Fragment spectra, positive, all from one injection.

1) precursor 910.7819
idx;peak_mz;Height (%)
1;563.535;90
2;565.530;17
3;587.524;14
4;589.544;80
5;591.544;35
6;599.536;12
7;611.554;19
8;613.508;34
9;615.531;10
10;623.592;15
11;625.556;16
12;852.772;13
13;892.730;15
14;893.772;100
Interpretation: Ion formula probably C58H104NO6+. RT = 27.7 min

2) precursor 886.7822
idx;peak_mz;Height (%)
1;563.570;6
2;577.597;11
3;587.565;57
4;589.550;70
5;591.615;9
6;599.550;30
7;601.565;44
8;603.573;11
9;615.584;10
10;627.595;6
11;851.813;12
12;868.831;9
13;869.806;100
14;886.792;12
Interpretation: Ion formula probably C56H104NO6+. RT = 27.7 min

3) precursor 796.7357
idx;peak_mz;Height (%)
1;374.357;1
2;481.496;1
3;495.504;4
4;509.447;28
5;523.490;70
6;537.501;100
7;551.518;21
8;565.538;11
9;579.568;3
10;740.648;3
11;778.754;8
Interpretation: The ion is C49H98NO6+. A better scan would help confirm this. RT = 27.7 min

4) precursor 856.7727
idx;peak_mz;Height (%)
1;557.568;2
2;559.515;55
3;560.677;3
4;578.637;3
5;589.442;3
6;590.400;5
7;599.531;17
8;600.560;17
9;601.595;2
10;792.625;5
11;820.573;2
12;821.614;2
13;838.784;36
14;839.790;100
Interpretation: Ion formula probably C55H102NO5+. RT = 27.8 min

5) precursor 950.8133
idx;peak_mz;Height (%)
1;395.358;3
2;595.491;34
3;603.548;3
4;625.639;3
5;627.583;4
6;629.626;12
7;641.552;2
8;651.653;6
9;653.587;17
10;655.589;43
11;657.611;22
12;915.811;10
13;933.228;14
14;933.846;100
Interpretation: Ion formula probably C61H108NO6+. RT = 27.8 min

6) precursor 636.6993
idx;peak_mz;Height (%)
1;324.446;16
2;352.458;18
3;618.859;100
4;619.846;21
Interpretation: Reads as inorganic or metal-containing ion. A better scan would help confirm this. Estimated probability 0.78. RT = 27.9 min

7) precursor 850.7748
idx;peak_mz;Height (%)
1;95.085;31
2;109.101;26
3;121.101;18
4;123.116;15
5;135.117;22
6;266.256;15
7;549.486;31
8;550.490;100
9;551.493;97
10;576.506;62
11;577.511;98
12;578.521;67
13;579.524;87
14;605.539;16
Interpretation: The ion is C53H102NO6+. The selected precursor is its M+2 isotope peak. RT = 27.9 min

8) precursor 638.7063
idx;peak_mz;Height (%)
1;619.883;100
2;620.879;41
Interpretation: Reads as inorganic or metal-containing ion. A better scan would help confirm this. Estimated probability 0.78. RT = 27.9 min

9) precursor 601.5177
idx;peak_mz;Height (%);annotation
1;93.070;16;C7H9+
2;95.085;64;C7H11+
3;97.101;21;C7H13+
4;107.085;17;C8H11+
5;109.101;43;C8H13+
6;121.101;36;C9H13+
7;123.117;26;C9H15+
8;135.117;31;C10H15+
9;137.132;14;C10H17+
10;149.132;20;C11H17+
11;163.148;12;C12H19+
12;263.237;25;C18H31O+
13;265.252;18;C18H33O+
14;601.518;100;C39H69O4+ precursor
Interpretation: Ion formula probably C39H69O4+. Estimated probability 0.85. RT = 28.0 min

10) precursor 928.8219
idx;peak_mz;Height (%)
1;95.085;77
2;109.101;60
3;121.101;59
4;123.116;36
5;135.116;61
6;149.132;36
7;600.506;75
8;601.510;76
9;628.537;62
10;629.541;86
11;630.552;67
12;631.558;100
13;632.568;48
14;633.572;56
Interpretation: The ion is C59H108NO6+. The selected precursor is its M+2 isotope peak. RT = 28.1 min

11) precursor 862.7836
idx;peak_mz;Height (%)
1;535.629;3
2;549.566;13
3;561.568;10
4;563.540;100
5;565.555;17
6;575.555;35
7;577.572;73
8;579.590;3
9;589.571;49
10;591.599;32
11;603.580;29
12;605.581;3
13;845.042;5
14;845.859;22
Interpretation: Ion formula probably C54H104NO6+. RT = 28.2 min

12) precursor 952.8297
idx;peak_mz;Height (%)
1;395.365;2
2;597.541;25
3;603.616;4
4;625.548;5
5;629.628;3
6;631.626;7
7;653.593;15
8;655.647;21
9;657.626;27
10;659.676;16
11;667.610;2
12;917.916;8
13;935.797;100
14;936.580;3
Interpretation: Ion formula probably C61H110NO6+. RT = 28.2 min

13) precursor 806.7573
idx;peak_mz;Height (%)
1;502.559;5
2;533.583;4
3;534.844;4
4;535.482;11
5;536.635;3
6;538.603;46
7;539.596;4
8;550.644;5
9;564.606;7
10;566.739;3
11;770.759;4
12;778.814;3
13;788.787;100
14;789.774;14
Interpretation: Ion formula probably C51H100NO5+. A better scan would help confirm this. RT = 28.2 min

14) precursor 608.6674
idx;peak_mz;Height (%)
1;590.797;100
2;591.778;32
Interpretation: Reads as inorganic or metal-containing ion. Estimated probability 0.80. RT = 28.2 min

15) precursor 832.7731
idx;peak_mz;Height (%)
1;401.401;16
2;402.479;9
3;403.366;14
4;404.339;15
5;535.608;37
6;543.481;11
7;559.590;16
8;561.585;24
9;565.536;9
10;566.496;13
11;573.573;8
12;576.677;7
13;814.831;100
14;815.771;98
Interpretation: Ion formula probably C53H102NO5+. A better scan would help confirm this. RT = 28.3 min

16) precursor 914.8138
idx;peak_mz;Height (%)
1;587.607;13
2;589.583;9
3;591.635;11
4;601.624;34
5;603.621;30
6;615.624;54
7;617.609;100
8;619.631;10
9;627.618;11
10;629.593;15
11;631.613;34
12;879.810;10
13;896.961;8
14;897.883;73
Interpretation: The ion is C58H108NO6+. RT = 28.3 min

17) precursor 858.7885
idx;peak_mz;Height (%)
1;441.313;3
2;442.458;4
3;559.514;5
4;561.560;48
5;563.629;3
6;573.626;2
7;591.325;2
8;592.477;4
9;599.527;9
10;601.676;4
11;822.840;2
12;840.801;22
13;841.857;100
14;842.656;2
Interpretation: Ion formula probably C55H104NO5+. A better scan would help confirm this. Much of the strong signal is not assigned to this ion. RT = 28.3 min

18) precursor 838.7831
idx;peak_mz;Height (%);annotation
1;523.532;5;
2;537.571;14;
3;551.574;100;C37H75O2+
4;553.478;1;
5;565.555;54;C37H73O3+
6;566.607;1;
7;579.573;39;C38H75O3+
8;580.192;1;
9;593.722;3;
10;820.809;3;
Interpretation: Ion formula probably C52H104NO6+. RT = 28.3 min

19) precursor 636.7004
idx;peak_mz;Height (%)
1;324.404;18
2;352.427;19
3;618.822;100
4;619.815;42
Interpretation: Reads as inorganic or metal-containing ion. A better scan would help confirm this. Estimated probability 0.78. RT = 28.3 min

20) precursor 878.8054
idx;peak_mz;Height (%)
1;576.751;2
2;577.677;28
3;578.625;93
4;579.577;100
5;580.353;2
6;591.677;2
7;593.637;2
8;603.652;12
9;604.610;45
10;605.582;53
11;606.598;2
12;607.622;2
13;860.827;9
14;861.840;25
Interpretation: The ion is C55H106NO6+. The selected precursor is its M+2 isotope peak. RT = 28.4 min

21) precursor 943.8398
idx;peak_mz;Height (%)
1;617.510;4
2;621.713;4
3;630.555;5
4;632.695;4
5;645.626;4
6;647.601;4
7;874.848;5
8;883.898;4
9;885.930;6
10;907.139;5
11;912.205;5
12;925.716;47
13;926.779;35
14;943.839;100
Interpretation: Ion formula probably C59H111N2O6+. This ion alone may not settle the call. RT = 28.4 min

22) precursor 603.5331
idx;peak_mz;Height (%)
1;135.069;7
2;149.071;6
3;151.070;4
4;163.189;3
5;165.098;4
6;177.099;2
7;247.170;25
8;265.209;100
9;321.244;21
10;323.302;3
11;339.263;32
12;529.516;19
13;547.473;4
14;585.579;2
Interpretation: The ion is C39H71O4+. A better scan would help confirm this. RT = 28.4 min

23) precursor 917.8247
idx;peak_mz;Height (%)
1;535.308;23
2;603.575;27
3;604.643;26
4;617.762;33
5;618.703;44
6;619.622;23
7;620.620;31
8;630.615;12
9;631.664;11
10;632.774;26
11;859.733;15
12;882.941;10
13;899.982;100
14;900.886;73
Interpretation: Ion formula probably C57H109N2O6+. This ion alone may not settle the call. RT = 28.4 min

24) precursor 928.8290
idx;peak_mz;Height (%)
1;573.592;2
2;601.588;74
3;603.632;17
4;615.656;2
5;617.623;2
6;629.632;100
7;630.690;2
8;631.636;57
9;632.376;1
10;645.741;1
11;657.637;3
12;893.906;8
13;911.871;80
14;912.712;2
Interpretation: Ion formula probably C59H110NO6+. RT = 28.4 min

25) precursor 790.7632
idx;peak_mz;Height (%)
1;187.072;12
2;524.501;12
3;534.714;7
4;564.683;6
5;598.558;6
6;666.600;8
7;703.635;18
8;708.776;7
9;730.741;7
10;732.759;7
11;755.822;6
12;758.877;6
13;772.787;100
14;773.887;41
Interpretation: Ion formula probably C51H100NO4+. A better scan would help confirm this. RT = 28.5 min

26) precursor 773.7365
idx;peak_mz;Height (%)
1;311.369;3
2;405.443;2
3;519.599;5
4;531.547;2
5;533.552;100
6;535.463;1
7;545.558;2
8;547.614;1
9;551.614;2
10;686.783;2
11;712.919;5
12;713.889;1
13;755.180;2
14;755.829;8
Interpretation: Ion formula probably C51H97O4+. This ion alone may not settle the call. RT = 28.5 min

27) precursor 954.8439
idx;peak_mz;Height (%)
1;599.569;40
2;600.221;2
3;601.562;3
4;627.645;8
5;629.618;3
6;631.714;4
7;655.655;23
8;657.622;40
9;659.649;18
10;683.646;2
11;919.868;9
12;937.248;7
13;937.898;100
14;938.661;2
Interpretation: Ion formula probably C61H112NO6+. RT = 28.5 min

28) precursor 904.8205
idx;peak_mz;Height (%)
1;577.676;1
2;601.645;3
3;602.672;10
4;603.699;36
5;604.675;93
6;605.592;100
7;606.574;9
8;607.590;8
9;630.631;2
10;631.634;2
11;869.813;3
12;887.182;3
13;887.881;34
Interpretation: Ion formula probably C57H108NO6+. The selected precursor is its M+2 isotope peak. RT = 28.5 min

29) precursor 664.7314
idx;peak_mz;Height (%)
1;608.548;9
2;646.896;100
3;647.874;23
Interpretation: Reads as inorganic or metal-containing ion. Estimated probability 0.80. RT = 28.5 min

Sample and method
Source given for the study: soil microbial community
Acquired on: LTQ Orbitrap Velos Pro
Material: arid grassland soil
Treatment: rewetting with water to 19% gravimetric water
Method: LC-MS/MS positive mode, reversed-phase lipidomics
Time: 180 min after wet-up
Dataset: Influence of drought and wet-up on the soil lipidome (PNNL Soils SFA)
